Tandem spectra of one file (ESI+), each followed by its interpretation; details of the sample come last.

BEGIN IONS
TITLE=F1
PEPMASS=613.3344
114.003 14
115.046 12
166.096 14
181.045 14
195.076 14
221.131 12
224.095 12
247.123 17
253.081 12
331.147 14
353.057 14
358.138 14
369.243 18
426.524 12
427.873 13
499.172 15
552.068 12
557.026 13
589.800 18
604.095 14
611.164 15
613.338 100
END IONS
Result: Best ion formula, uncertain: C26H54NaO14+. Another ion of the same compound would help confirm this. Some main peaks are unassigned, so the spectrum may be mixed. tR 3.0 min.

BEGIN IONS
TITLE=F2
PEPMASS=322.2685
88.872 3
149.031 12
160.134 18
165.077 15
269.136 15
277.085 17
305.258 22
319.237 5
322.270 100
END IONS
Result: Best ion formula, uncertain: C18H37NNaO2+. Another ion of the same compound would help confirm this. tR 7.0 min.

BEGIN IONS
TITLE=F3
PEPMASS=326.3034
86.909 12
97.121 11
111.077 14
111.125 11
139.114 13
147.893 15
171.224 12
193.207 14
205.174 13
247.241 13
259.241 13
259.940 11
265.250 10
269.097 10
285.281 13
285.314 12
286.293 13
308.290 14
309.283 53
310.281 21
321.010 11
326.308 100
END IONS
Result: Best ion formula, uncertain: C20H40NO2+. Some main peaks are unassigned, so the spectrum may be mixed. tR 7.1 min.

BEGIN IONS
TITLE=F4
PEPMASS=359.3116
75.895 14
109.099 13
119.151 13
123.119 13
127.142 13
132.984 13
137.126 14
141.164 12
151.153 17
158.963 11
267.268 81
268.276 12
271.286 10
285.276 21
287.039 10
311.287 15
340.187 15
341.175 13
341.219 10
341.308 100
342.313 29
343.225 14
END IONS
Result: A weak lead: MG 18:0, C21H42O4, [M+H]+. tR 8.1 min.

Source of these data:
Organism or sample type: Homo sapiens
Acquired on: maXis
Material: skin swab
Study: 3D molecular analysis of skin surface -man -Woman. MS/MS Data
Accession: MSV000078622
